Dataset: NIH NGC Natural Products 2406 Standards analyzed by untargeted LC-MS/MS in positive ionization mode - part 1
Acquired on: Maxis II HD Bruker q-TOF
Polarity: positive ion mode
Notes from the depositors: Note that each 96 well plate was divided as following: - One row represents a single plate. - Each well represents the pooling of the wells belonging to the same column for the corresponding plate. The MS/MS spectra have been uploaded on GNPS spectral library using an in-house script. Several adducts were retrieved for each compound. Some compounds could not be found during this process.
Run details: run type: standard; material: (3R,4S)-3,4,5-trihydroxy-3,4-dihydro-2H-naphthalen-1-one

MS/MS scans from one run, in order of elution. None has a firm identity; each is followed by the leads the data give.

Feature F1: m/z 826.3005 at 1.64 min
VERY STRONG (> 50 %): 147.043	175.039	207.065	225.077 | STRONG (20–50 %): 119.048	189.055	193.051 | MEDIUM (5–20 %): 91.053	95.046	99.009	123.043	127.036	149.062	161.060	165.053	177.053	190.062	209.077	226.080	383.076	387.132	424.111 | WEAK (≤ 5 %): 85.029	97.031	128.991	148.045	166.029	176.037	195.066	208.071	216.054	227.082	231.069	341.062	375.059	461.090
Ion formula probably C34H52NO22+. (p = 0.83).
Annotated peaks: 383.076: C20H15O8+ | 225.077: C11H13O5+ | 207.065: C11H11O4+ | 193.051: C10H9O4+ | 189.055: C11H9O3+ | 177.053: C10H9O3+ | 175.039: C10H7O3+ | 165.053: C9H9O3+ | 161.060: C10H9O2+ | 147.043: C9H7O2+ | 123.043: C7H7O2+ | 119.048: C8H7O+ | 99.009: C4H3O3+ | 91.053: C7H7+

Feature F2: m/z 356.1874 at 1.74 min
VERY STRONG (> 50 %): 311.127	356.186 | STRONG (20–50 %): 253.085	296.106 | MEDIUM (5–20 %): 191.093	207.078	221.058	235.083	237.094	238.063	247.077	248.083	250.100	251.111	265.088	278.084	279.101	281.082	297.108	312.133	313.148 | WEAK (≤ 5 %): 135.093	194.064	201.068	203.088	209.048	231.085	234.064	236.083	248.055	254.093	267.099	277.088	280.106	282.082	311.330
Tentatively Menisperine, COc1ccc2c(c1O)-c1c(OC)c(OC)cc3c1C(C2)[N+](C)(C)CC3 or a related isomer (C21H26NO4, [M]+). (p = 0.68).
Annotated peaks: 356.186: precursor | 311.127: C19H19O4+ | 279.101: C18H15O3+ | 267.099: C17H15O3+ | 253.085: C16H13O3+ | 207.078: C15H11O+
Candidates for C21H26NO4 [M]+, with the chance of each: Xanthoplanine, COc1cc2c(cc1O)CC1c3c(cc(OC)c(OC)c3-2)CC[N+]1(C)C (0.08) | Menisperine, COc1ccc2c(c1O)-c1c(OC)c(OC)cc3c1C(C2)[N+](C)(C)CC3 (0.06) | N-Methylcorydine, COc1cc2c3c(c1O)-c1c(ccc(OC)c1OC)CC3[N+](C)(C)CC2 (0.03) | not listed (0.83)

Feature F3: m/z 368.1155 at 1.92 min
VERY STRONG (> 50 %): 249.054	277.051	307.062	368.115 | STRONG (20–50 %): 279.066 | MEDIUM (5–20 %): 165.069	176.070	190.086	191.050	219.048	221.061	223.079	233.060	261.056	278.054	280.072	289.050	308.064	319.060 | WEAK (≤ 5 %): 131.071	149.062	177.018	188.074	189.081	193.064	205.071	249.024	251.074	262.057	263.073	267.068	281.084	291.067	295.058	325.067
Tentatively Bicuculline, CN1CCc2cc3c(cc2C1C1OC(=O)c2c1ccc1c2OCO1)OCO3 or a related isomer (C20H17NO6, [M+H]+). (p = 0.53).
Annotated peaks: 368.115: precursor | 319.060: C19H11O5+ | 307.062: C18H11O5+ | 279.066: C17H11O4+ | 277.051: C17H9O4+ | 261.056: C17H9O3+ | 249.054: C16H9O3+ | 233.060: C16H9O2+ | 221.061: C15H9O2+ | 190.086: C11H12NO2+ | 176.070: C10H10NO2+ | 165.069: C13H9+

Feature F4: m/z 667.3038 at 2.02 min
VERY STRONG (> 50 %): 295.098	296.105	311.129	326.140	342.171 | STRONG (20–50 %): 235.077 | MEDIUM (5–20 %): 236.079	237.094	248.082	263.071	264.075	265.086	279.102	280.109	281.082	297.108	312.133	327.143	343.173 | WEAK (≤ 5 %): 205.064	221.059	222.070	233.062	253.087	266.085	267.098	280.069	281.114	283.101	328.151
Ion formula probably C39H43N2O8+. (p = 0.72).
Annotated peaks: 342.171: C20H24NO4+ | 326.140: C19H20NO4+ | 311.129: C19H19O4+ | 295.098: C18H15O4+ | 281.082: C17H13O4+ | 279.102: C18H15O3+ | 265.086: C17H13O3+ | 263.071: C17H11O3+ | 253.087: C16H13O3+ | 237.094: C16H13O2+ | 235.077: C16H11O2+ | 233.062: C16H9O2+

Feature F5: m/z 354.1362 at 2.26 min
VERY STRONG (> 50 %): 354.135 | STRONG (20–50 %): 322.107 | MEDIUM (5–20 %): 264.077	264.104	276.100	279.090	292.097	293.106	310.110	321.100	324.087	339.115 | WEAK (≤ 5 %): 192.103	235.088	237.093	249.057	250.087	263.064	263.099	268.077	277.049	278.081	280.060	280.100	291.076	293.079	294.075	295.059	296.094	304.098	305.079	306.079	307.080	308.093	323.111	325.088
Ion formula probably C20H20NO5+. (p = 0.87).
Annotated peaks: 354.135: precursor | 324.087: C18H14NO5+ | 322.107: C19H16NO4+ | 310.110: C18H16NO4+ | 308.093: C18H14NO4+ | 306.079: C18H12NO4+ | 305.079: C19H13O4+ | 304.098: C19H14NO3+ | 296.094: C17H14NO4+ | 295.059: C17H11O5+ | 294.075: C17H12NO4+ | 293.079: C18H13O4+ | 292.097: C18H14NO3+ | 280.100: C17H14NO3+ | 280.060: C16H10NO4+ | 278.081: C17H12NO3+ | 277.049: C17H9O4+ | 276.100: C18H14NO2+ | 268.077: C19H10NO+ | 264.104: C17H14NO2+ | 250.087: C16H12NO2+ | 237.093: C16H13O2+ | 192.103: C11H14NO2+

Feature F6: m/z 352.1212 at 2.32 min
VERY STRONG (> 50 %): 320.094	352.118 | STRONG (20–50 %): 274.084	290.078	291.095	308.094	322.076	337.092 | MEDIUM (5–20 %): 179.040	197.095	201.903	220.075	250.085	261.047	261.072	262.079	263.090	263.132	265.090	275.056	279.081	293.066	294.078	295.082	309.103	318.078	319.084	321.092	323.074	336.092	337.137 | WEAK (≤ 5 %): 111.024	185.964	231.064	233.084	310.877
Ion C20H18NO5+, likely [M+H]+ of C20H17NO5; structure open. (p = 0.73).
Annotated peaks: 352.118: precursor | 320.094: C19H14NO4+ | 318.078: C19H12NO4+ | 308.094: C18H14NO4+ | 294.078: C17H12NO4+ | 290.078: C18H12NO3+ | 274.084: C18H12NO2+ | 263.090: C14H15O5+ | 250.085: C16H12NO2+ | 231.064: C13H11O4+ | 220.075: C15H10NO+ | 197.095: C14H13O+
Candidates for C20H17NO5 [M+H]+, with the chance of each: COc1ccc2c([O-])c3[n+](cc2c1OC)CCc1cc2c(cc1-3)OCO2 (0.10) | Vitedoamine b, COc1cc(-c2c3c(cc4cc(OC)c(O)cc24)CN=C3O)ccc1O (0.03) | not listed (0.87)

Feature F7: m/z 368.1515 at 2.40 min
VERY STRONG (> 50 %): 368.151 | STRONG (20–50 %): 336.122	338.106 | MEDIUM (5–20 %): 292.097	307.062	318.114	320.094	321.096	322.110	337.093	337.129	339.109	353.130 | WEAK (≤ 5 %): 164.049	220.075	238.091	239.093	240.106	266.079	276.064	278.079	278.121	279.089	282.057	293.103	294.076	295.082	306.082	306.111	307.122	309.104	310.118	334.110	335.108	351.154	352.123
Ion formula probably C21H22NO5+. (p = 0.55).
Annotated peaks: 368.151: precursor | 338.106: C19H16NO5+ | 336.122: C20H18NO4+ | 334.110: C20H16NO4+ | 322.110: C19H16NO4+ | 320.094: C19H14NO4+ | 318.114: C20H16NO3+ | 306.111: C19H16NO3+ | 294.076: C17H12NO4+ | 292.097: C18H14NO3+ | 278.079: C17H12NO3+ | 266.079: C16H12NO3+ | 239.093: C12H15O5+ | 220.075: C15H10NO+

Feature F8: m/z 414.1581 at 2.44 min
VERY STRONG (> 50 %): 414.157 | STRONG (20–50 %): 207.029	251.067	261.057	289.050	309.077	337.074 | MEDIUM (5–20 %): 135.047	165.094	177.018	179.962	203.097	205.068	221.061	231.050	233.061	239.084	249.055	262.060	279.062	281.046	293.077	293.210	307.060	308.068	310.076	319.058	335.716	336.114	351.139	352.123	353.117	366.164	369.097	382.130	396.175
Ion formula probably C22H24NO7+. This scan alone may not settle the call. (p = 0.75).
Annotated peaks: 414.157: precursor | 382.130: C21H20NO6+ | 369.097: C20H17O7+ | 337.074: C19H13O6+ | 319.058: C19H11O5+ | 309.077: C18H13O5+ | 281.046: C16H9O5+ | 279.062: C17H11O4+ | 249.055: C16H9O3+ | 239.084: C19H11+ | 233.061: C16H9O2+ | 231.050: C9H11O7+ | 221.061: C15H9O2+ | 207.029: C10H7O5+ | 177.018: C9H5O4+

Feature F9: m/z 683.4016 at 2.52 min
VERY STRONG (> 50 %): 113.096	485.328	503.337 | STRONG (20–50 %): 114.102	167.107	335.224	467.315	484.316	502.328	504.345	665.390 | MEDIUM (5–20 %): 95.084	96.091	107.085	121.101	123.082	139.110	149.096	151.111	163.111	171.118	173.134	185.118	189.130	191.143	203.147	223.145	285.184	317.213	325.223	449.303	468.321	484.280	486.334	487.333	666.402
Likely CC(C)(O)CCC(=O)C(C)(O)C1C(O)CC2(C)C3CC=C4C(CC(O)C(OC5OC(CO)C(O)C(O)C5O)C4(C)C)C3(C)C(=O)CC12C or a close isomer (C36H58O12, [M+H]+). (p = 0.89).
Annotated peaks: 665.390: C36H57O11+ | 503.337: C30H47O6+ | 335.224: C20H31O4+ | 325.223: C15H33O7+ | 317.213: C20H29O3+ | 285.184: C19H25O2+ | 191.143: C13H19O+ | 185.118: C10H17O3+ | 173.134: C13H17+ | 171.118: C13H15+ | 167.107: C10H15O2+ | 163.111: C11H15O+ | 151.111: C10H15O+ | 149.096: C10H13O+ | 139.110: C9H15O+ | 123.082: C8H11O+ | 121.101: C9H13+ | 113.096: C7H13O+ | 107.085: C8H11+ | 95.084: C7H11+
Candidates for C36H58O12 [M+H]+, with the chance of each: CC(C)(O)CCC(=O)C(C)(O)C1C(O)CC2(C)C3CC=C4C(CC(O)C(OC5OC(CO)C(O)C(O)C5O)C4(C)C)C3(C)C(=O)CC12C (0.89) | CC(C)(O)CCC(=O)C(C)(O)C1C(O)CC2(C)C3CC=C4C(CC(OC5OC(CO)C(O)C(O)C5O)C(O)C4(C)C)C3(C)C(=O)CC12C (0.05) | not listed (0.06)

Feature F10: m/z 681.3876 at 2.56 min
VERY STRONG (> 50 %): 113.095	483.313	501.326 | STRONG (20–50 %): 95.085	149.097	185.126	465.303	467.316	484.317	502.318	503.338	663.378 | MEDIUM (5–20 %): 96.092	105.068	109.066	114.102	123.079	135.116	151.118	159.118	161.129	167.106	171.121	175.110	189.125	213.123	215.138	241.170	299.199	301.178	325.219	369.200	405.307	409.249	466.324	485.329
Ion formula probably C36H57O12+. Class: Steroids and steroid derivatives. (p = 0.83).
Annotated peaks: 663.378: C36H55O11+ | 503.338: C30H47O6+ | 465.303: C23H45O9+ | 301.178: C19H25O3+ | 299.199: C20H27O2+ | 189.125: C13H17O+ | 175.110: C12H15O+ | 167.106: C10H15O2+ | 159.118: C12H15+ | 149.097: C10H13O+ | 135.116: C10H15+ | 123.079: C8H11O+ | 113.095: C7H13O+ | 109.066: C7H9O+ | 105.068: C8H9+ | 95.085: C7H11+

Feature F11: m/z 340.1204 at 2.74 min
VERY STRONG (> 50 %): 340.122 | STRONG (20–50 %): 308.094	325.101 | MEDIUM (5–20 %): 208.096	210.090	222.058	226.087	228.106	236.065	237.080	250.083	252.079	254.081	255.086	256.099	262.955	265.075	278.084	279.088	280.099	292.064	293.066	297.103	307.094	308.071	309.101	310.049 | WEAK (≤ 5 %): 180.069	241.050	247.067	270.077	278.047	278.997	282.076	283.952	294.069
Ion formula probably C19H18NO5+. This scan alone may not settle the call. (p = 0.72).
Annotated peaks: 340.122: precursor | 308.094: C18H14NO4+ | 292.064: C17H10NO4+ | 282.076: C16H12NO4+ | 280.099: C17H14NO3+ | 278.084: C17H12NO3+ | 270.077: C15H12NO4+ | 256.099: C15H14NO3+ | 254.081: C15H12NO3+ | 241.050: C14H9O4+ | 226.087: C14H12NO2+ | 222.058: C14H8NO2+ | 210.090: C14H12NO+ | 208.096: C11H14NO3+

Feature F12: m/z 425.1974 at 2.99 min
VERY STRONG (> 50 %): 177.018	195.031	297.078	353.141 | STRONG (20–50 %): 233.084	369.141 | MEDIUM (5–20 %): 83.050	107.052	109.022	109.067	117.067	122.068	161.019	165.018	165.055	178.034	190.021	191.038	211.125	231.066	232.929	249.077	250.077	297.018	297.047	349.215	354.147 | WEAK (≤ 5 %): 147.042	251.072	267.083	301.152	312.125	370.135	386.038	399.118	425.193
Ion C25H29O6+, likely [M+H]+ of C25H28O6; structure open. (p = 0.82).
Annotated peaks: 425.193: precursor | 353.141: C21H21O5+ | 297.078: C17H13O5+ | 251.072: C16H11O3+ | 249.077: C13H13O5+ | 231.066: C13H11O4+ | 195.031: C9H7O5+ | 177.018: C9H5O4+ | 165.055: C9H9O3+ | 165.018: C8H5O4+ | 83.050: C5H7O+
Candidates for C25H28O6 [M+H]+, with the chance of each: CC(C)=CCc1c(O)c(CC=C(C)CO)c(O)c2c1OC(c1ccc(O)cc1)CC2=O (in silico) (0.06) | CC(C)=CCc1c(O)c2c(c3c1OC(C(C)(C)O)C3)OC(c1ccc(O)cc1)CC2=O (0.05) | Lupiniol A1, C=C(C)C(O)Cc1c(O)c(CC=C(C)C)c2c(c1O)C(=O)CC(c1ccc(O)cc1)O2 (0.05) | Monotesone B, CC(C)=CCc1c(O)c(CC=C(C)C)c2c(c1O)C(=O)CC(c1cc(O)cc(O)c1)O2 (0.03) | not listed (0.81)

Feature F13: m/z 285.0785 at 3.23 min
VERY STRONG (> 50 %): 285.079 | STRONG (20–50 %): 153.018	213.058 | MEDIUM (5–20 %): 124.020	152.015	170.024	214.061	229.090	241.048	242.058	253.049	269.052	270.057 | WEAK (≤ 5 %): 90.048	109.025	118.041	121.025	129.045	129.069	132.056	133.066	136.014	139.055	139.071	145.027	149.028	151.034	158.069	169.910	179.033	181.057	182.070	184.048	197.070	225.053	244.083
Composition C16H13O5+; not identified further.

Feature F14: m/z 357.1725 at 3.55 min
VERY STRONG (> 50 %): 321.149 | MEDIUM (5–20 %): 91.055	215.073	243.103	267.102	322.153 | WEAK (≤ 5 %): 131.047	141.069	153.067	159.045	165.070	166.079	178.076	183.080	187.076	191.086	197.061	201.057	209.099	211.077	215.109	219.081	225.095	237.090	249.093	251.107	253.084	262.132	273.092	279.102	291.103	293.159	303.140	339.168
Ion C21H25O5+, likely [M+H]+ of C21H24O5; structure open. (p = 0.75).
Annotated peaks: 321.149: C21H21O3+ | 267.102: C17H15O3+ | 253.084: C16H13O3+ | 251.107: C17H15O2+ | 243.103: C15H15O3+ | 237.090: C16H13O2+ | 215.073: C13H11O3+ | 211.077: C14H11O2+ | 183.080: C13H11O+ | 165.070: C13H9+ | 141.069: C11H9+ | 91.055: C7H7+

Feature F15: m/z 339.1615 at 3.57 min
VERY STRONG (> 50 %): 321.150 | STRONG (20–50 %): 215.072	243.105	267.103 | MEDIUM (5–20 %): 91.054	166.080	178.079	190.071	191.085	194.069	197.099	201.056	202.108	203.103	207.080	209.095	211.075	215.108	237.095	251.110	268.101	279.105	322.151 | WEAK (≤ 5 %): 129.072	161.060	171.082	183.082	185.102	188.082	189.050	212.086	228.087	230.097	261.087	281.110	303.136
Ion C21H23O4+, likely [M+H]+ of C21H22O4; structure open. (p = 0.75).
Annotated peaks: 321.150: C21H21O3+ | 303.136: C21H19O2+ | 279.105: C18H15O3+ | 267.103: C17H15O3+ | 215.108: C14H15O2+ | 215.072: C13H11O3+ | 211.075: C14H11O2+ | 209.095: C15H13O+ | 207.080: C15H11O+ | 201.056: C12H9O3+ | 191.085: C15H11+ | 183.082: C13H11O+ | 171.082: C12H11O+ | 161.060: C10H9O2+ | 91.054: C7H7+
Candidates for C21H22O4 [M+H]+, with the chance of each: 3-hydroxy-5-methoxy-6-prenylstilbene-2-carboxylic acid, COc1cc(O)c(C(=O)O)c(C=Cc2ccccc2)c1CC=C(C)C (0.07) | C=C(C)C1Cc2c(OC)cc(CCc3ccccc3)c(C(=O)O)c2O1 (in silico) (0.07) | COc1cc(CCc2ccccc2)c(C(=O)O)c2c1CC=C(C)CO2 (in silico) (0.03) | not listed (0.83)

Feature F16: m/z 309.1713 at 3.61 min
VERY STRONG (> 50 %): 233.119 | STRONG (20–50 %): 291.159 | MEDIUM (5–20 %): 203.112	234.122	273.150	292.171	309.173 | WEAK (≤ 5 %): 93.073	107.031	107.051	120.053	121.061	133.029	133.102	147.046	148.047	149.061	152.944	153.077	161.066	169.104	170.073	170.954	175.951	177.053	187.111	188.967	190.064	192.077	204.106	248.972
Ion formula probably C17H25O5+. (p = 0.55).
Annotated peaks: 309.173: precursor | 291.159: C17H23O4+ | 273.150: C17H21O3+ | 233.119: C14H17O3+
